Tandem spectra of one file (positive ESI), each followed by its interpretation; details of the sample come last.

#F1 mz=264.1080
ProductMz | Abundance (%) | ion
134.0812 | 4 | 
144.0656 | 100 | C6H10NO3+
190.0710 | 13 | C7H12NO5+ (loss of C3H6O2)
218.1177 | 4 | 
246.1119 | 6 | 
Identity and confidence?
C10H18NO7+; most likely C10H17NO7 as [M+H]+. No structure assigned. (p = 0.76). Retention time: 1.2 min.
Ranked candidates for C10H17NO7 [M+H]+: 10% CC(O)C(NC(CCCC(=O)O)C(=O)O)C(=O)O; 8% 2-acetamido-5-(2,3-dihydroxypropoxy)-5-oxopentanoic acid, CC(=O)NC(CCC(=O)OCC(O)CO)C(=O)O; 82% other

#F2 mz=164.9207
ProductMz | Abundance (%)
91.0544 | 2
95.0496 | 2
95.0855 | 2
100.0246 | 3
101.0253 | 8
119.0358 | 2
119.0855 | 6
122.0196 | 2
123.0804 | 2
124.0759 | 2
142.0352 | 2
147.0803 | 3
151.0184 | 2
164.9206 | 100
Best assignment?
Unassigned. Retention time: 0.8 min.

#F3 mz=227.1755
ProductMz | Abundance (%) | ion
83.0857 | 5 | C6H11+
100.1121 | 100 | C6H14N+
167.0817 | 4 | 
181.0975 | 5 | 
183.9618 | 3 | 
209.0925 | 9 | 
209.1291 | 5 | 
209.1649 | 29 | C12H21N2O+ (loss of H2O)
210.0751 | 3 | 
227.1763 | 51 | C12H23N2O2+ (precursor)
Which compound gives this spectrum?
C12H23N2O2+; most likely C12H22N2O2 as [M+H]+. No structure assigned. (p = 0.79). Retention time: 1.0 min.

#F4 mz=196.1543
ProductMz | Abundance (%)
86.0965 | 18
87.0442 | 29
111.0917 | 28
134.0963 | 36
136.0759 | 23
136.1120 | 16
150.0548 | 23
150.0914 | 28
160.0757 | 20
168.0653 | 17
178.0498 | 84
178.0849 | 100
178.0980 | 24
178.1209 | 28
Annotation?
Best ion formula, uncertain: C8H22NO4+. The call may need more than this one scan. Retention time: 1.0 min.

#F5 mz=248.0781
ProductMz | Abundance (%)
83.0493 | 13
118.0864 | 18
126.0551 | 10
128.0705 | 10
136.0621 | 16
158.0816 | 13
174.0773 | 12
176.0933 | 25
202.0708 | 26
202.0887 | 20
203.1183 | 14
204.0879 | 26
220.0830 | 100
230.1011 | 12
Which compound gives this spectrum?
Candidate ion formulas, none certain: C10H10N5O3+ (score 0.88, explains 51%). The first would be C10H9N5O3 as [M+H]+. Assuming C10H10N5O3+: main product ions: 220.0830 C9H10N5O2+, 204.0879 C9H10N5O+, 176.0933 C8H10N5+, 174.0773 C8H8N5+, 136.0621 C5H6N5+, 126.0551 C6H8NO2+, 83.0493 C5H7O+. Losses from the precursor: CO to 220.0830, CO2 to 204.0879, C2H2O3 to 174.0773. Retention time: 0.9 min.

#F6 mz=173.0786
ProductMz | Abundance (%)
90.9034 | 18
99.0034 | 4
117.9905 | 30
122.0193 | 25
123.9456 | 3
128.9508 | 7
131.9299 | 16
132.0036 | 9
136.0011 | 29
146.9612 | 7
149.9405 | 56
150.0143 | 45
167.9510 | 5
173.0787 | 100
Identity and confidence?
Best ion formula, uncertain: C6H14NaO4+. The call may need more than this one scan. Much of the strong signal is not assigned to this ion. Retention time: 0.7 min.

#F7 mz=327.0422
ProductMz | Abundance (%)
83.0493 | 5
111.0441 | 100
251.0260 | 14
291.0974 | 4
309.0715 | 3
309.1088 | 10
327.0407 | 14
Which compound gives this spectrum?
Candidate ion formulas, none certain: C18H12ClO4+ (score 0.13, explains 42%). By mass alone: 111.0441 C6H7O2+. Retention time: 0.9 min.

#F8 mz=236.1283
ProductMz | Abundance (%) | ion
110.0601 | 1 | C6H8NO+
113.0595 | 1 | C6H9O2+
146.0811 | 1 | C6H12NO3+ (loss of C7H6)
162.0913 | 2 | C10H12NO+ (loss of C3H6O2)
172.1115 | 1 | C12H14N+ (loss of CH2O2 + H2O)
174.1275 | 1 | C12H16N+ (loss of CH2O3)
176.0707 | 1 | C10H10NO2+ (loss of C3H8O)
176.1063 | 2 | C11H14NO+ (loss of C2H4O2)
190.0859 | 1 | C11H12NO2+ (loss of C2H6O)
190.1230 | 1 | C12H16NO+ (loss of CH2O2)
192.1005 | 2 | 
218.0796 | 3 | 
218.1174 | 5 | C13H16NO2+ (loss of H2O)
236.1281 | 100 | C13H18NO3+ (precursor)
Identity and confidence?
C13H18NO3+; most likely C13H17NO3 as [M+H]+. No structure assigned. (p = 0.71). Retention time: 1.3 min.
Ranked candidates for C13H17NO3 [M+H]+: 16% Virosine B, O=C1C=C2CC3C(O)CC2(O1)C1CCCCN31; 4% O=C1C=C2CC(O)C3CC2(O1)C1CCCCN31; 3% O=C1C=C2C(O)CC3CC2(O1)C1CCCCN31; 77% other

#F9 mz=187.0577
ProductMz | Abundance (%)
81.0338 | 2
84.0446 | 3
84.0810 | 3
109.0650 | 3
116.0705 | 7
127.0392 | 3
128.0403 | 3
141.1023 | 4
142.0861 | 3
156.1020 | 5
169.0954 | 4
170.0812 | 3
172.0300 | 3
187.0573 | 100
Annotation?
By mass alone: 84.0446 C4H6NO+. Often a marker: 84.0446 (glutamate or glutamine fragment); isomers are possible. Retention time: 0.9 min.

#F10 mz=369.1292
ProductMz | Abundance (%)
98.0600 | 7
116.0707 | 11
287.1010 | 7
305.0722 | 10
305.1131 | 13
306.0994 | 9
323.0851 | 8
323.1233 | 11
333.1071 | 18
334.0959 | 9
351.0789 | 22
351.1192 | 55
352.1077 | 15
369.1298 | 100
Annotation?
Losses from the precursor: H2O to 351.1192, 2 H2O to 333.1071, CH2O2 to 323.1233, CH2O2 + H2O to 305.1131. By mass alone: 116.0707 C5H10NO2+, 98.0600 C5H8NO+. Retention time: 1.1 min.

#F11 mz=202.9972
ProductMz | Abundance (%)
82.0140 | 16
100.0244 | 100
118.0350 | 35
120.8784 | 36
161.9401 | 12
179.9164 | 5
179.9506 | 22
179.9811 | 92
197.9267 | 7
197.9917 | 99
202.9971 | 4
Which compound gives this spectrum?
Reads as magnesium adduct ion (MgC4H7N2O4S+). (p = 0.50). Retention time: 0.7 min.

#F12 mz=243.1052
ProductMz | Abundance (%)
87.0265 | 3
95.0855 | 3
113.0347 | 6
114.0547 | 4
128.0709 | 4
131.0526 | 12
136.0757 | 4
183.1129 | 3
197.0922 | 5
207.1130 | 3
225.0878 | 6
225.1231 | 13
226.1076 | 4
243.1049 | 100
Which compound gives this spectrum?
By mass alone: 114.0547 C5H8NO2+, 95.0855 C7H11+. Retention time: 1.0 min.

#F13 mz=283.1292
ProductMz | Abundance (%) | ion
111.0442 | 5 | C6H7O2+
193.0972 | 2 | C10H13N2O2+ (loss of C3H6O3)
209.1651 | 5 | 
219.0776 | 3 | 
221.0925 | 2 | C11H13N2O3+ (loss of C2H6O2)
221.1279 | 2 | C12H17N2O2+ (loss of CH2O3)
237.0871 | 7 | C11H13N2O4+ (loss of C2H6O)
237.1229 | 4 | C12H17N2O3+ (loss of CH2O2)
239.1031 | 2 | C11H15N2O4+ (loss of C2H4O)
247.0725 | 4 | 
247.1077 | 3 | C13H15N2O3+ (loss of 2 H2O)
265.0820 | 19 | 
265.1181 | 9 | C13H17N2O4+ (loss of H2O)
283.1296 | 100 | C13H19N2O5+ (precursor)
Which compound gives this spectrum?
Best ion formula, uncertain: C13H19N2O5+. (p = 0.67). Retention time: 1.0 min.

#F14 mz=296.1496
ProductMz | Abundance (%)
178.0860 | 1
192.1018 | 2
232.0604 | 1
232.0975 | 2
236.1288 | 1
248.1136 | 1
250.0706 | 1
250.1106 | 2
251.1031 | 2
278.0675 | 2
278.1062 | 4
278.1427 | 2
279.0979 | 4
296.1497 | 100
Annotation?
Ion formula C15H22NO5+; adduct and structure open. This ion alone may not settle the call. Retention time: 0.9 min.

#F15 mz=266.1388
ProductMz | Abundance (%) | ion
176.1069 | 1 | C11H14NO+ (loss of C3H6O3)
180.1017 | 1 | C10H14NO2+ (loss of C4H6O2)
192.1021 | 1 | C11H14NO2+ (loss of C3H6O2)
194.1180 | 2 | C11H16NO2+ (loss of C3H4O2)
206.1164 | 2 | 
208.0969 | 1 | C11H14NO3+ (loss of C3H6O)
220.0975 | 1 | C12H14NO3+ (loss of C2H6O)
220.1337 | 1 | C13H18NO2+ (loss of CH2O2)
230.1176 | 1 | C14H16NO2+ (loss of 2 H2O)
248.0888 | 4 | 
248.1274 | 3 | C14H18NO3+ (loss of H2O)
249.0883 | 1 | 
249.1237 | 1 | 
266.1391 | 100 | C14H20NO4+ (precursor)
Best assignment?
Ion formula C14H20NO4+; adduct and structure open. (p = 0.99). Retention time: 1.1 min.

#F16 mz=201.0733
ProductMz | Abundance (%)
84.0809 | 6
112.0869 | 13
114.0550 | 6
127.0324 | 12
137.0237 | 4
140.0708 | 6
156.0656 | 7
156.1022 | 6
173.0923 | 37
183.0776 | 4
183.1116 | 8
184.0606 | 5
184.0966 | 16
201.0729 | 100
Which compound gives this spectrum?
By mass alone: 156.0656 C7H10NO3+. Retention time: 0.9 min.

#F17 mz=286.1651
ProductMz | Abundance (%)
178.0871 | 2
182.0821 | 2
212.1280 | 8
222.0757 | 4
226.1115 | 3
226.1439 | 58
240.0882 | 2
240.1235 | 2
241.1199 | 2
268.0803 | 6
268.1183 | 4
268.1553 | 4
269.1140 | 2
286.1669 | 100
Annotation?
Candidate ion formulas, none certain: C14H24NO5+ (score 0.77, explains 37%). The first would be C14H23NO5 as [M+H]+. Assuming C14H24NO5+: main product ions: 268.1553 C14H22NO4+, 226.1439 C12H20NO3+, 212.1280 C11H18NO3+. Losses from the precursor: C2H4O2 to 226.1439. Retention time: 1.3 min.

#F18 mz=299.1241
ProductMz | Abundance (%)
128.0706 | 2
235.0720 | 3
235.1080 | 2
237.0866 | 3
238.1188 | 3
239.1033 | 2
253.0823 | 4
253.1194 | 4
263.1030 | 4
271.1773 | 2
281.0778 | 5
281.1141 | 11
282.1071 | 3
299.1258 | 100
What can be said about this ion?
Losses from the precursor: H2O to 281.1141, 2 H2O to 263.1030, CH2O2 to 253.1194, C2H6O to 253.0823. By mass alone: 128.0706 C6H10NO2+. Retention time: 0.9 min.

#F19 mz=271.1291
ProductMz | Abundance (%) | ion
105.0370 | 3 | 
123.0472 | 2 | 
124.0760 | 2 | C7H10NO+
157.0977 | 2 | C7H13N2O2+
180.0652 | 2 | C9H10NO3+ (loss of C3H9NO2)
181.0973 | 3 | C9H13N2O2+ (loss of C3H6O3)
207.0766 | 2 | C10H11N2O3+ (loss of C2H8O2)
207.1136 | 2 | C11H15N2O2+ (loss of CH2O2 + H2O)
225.0879 | 5 | C10H13N2O4+ (loss of C2H6O)
225.1233 | 6 | C11H17N2O3+ (loss of CH2O2)
238.0948 | 2 | C11H14N2O4+•
253.0821 | 8 | 
253.1182 | 8 | C12H17N2O4+ (loss of H2O)
271.1299 | 100 | C12H19N2O5+ (precursor)
What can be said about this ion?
Best ion formula, uncertain: C12H19N2O5+. (p = 0.84). Retention time: 0.9 min.

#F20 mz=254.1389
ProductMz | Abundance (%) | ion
152.0708 | 3 | C8H10NO2+
166.0865 | 1 | C9H12NO2+ (loss of C4H8O2)
194.1164 | 5 | 
195.1127 | 4 | 
208.0609 | 2 | 
208.0972 | 2 | C11H14NO3+ (loss of C2H6O)
208.1324 | 3 | C12H18NO2+ (loss of CH2O2)
218.0814 | 3 | 
218.1180 | 1 | C13H16NO2+ (loss of 2 H2O)
236.0553 | 2 | 
236.0893 | 6 | 
236.1262 | 4 | 
237.1236 | 2 | 
254.1393 | 100 | C13H20NO4+ (precursor)
Best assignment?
Best ion formula, uncertain: C13H20NO4+. (p = 0.75). Retention time: 1.2 min.

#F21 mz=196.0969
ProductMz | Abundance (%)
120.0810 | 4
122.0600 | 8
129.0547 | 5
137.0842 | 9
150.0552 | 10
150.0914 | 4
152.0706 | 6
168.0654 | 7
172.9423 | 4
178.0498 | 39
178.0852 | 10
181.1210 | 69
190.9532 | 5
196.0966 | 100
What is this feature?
Ion formula C10H14NO3+; adduct and structure open. Retention time: 0.9 min.

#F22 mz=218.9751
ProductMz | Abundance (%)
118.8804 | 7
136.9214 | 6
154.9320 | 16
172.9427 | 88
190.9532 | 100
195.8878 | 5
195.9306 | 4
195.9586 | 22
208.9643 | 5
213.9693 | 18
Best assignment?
Reads as inorganic or metal-containing ion. (p = 0.80). Retention time: 0.8 min.

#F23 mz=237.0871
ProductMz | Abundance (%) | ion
175.0874 | 5 | C10H11N2O+ (loss of CH2O3)
175.1226 | 4 | 
191.0820 | 6 | C10H11N2O2+ (loss of CH2O2)
191.1187 | 4 | 
192.0654 | 17 | C10H10NO3+ (loss of CH3NO)
193.0965 | 4 | C10H13N2O2+ (loss of CO2)
201.0659 | 22 | C11H9N2O2+ (loss of 2 H2O)
209.0922 | 4 | C10H13N2O3+ (loss of CO)
218.9477 | 5 | 
219.0770 | 42 | C11H11N2O3+ (loss of H2O)
219.1124 | 24 | 
220.0607 | 7 | C11H10NO4+ (loss of NH3)
220.0953 | 3 | 
237.0870 | 100 | C11H13N2O4+ (precursor)
Identity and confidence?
C11H13N2O4+; most likely C11H12N2O4 as [M+H]+. No structure assigned. (p = 0.79). Retention time: 1.2 min.

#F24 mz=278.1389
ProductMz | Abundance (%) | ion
85.0286 | 1 | C4H5O2+
95.0491 | 1 | C6H7O+
99.0439 | 1 | C5H7O2+
179.0692 | 1 | 
197.0811 | 1 | C10H13O4+ (loss of C5H7N)
216.1394 | 1 | C14H18NO+ (loss of CH2O3)
217.1339 | 1 | 
225.0752 | 2 | 
232.1339 | 1 | C14H18NO2+ (loss of CH2O2)
243.0504 | 1 | 
243.0866 | 1 | 
260.1309 | 3 | 
261.1241 | 2 | 
278.1398 | 100 | C15H20NO4+ (precursor)
What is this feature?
Best ion formula, uncertain: C15H20NO4+. (p = 0.53). Retention time: 1.3 min.

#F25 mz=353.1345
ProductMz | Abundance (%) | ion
263.1024 | 5 | C13H15N2O4+ (loss of C3H6O3)
275.1033 | 5 | C14H15N2O4+ (loss of C2H6O3)
289.0789 | 6 | 
289.1181 | 10 | C15H17N2O4+ (loss of CH2O2 + H2O)
290.1035 | 6 | 
307.0914 | 10 | 
307.1290 | 12 | C15H19N2O5+ (loss of CH2O2)
317.0750 | 6 | 
317.1131 | 14 | C16H17N2O5+ (loss of 2 H2O)
335.0858 | 22 | 
335.1238 | 44 | C16H19N2O6+ (loss of H2O)
335.1619 | 5 | 
336.1107 | 11 | 
353.1351 | 100 | C16H21N2O7+ (precursor)
Best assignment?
Best ion formula, uncertain: C16H21N2O7+. (p = 0.85). Retention time: 1.3 min.

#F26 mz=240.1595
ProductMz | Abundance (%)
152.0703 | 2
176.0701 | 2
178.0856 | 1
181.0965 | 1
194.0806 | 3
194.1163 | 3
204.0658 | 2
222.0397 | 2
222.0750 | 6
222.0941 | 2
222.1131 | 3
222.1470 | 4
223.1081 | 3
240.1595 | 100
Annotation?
Best ion formula, uncertain: C13H22NO3+. This scan alone may not settle the call. Retention time: 1.2 min.

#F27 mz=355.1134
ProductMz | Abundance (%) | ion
263.1015 | 13 | 
275.1026 | 15 | C14H15N2O4+ (loss of CH4O4)
281.1137 | 14 | C13H17N2O5+ (loss of C2H2O3)
291.0959 | 30 | C11H17NO8+•
293.1145 | 20 | 
309.1082 | 42 | C14H17N2O6+ (loss of CH2O2)
319.0914 | 32 | 
319.1279 | 15 | 
320.0770 | 17 | C15H14NO7+ (loss of H2O + NH3)
337.1031 | 100 | C15H17N2O7+ (loss of H2O)
337.1402 | 42 | 
338.0847 | 25 | 
338.1270 | 18 | 
355.1119 | 85 | C15H19N2O8+ (precursor)
What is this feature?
C15H19N2O8+; most likely C15H18N2O8 as [M+H]+. No structure assigned. (p = 0.85). Retention time: 1.3 min.

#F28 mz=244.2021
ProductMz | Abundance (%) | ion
83.0857 | 4 | 
100.0757 | 3 | 
100.1121 | 93 | C6H14N+
117.1386 | 5 | C6H17N2+
128.0706 | 5 | C6H10NO2+
140.1068 | 3 | 
209.1649 | 30 | C12H21N2O+ (loss of H2O + NH3)
227.1755 | 23 | C12H23N2O2+ (loss of NH3)
244.2021 | 100 | C12H26N3O2+ (precursor)
Best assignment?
Tentatively N'-(6-aminohexyl)hexanediamide, NCCCCCCNC(=O)CCCCC(N)=O (C12H25N3O2, [M+H]+). (p = 0.52). Retention time: 1.0 min.
Ranked candidates for C12H25N3O2 [M+H]+: 52% N'-(6-aminohexyl)hexanediamide, NCCCCCCNC(=O)CCCCC(N)=O; 48% other

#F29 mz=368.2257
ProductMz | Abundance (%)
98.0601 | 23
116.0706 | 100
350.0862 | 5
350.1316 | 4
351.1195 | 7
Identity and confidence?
Candidate ion formulas, none certain: C20H34NO3S+ (score 0.69, explains 52%). The first would be C20H33NO3S as [M+H]+. Assuming C20H34NO3S+: assigned ions: 116.0706 C5H10NO2+, 98.0601 C5H8NO+. Retention time: 1.3 min.

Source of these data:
Source given for the study: environmental samples
MS platform: Q Exactive
Study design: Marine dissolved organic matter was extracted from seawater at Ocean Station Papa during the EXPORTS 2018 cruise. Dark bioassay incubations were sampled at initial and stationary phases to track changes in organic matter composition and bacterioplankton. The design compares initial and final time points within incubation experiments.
Setting: dark incubation experiment
Extract: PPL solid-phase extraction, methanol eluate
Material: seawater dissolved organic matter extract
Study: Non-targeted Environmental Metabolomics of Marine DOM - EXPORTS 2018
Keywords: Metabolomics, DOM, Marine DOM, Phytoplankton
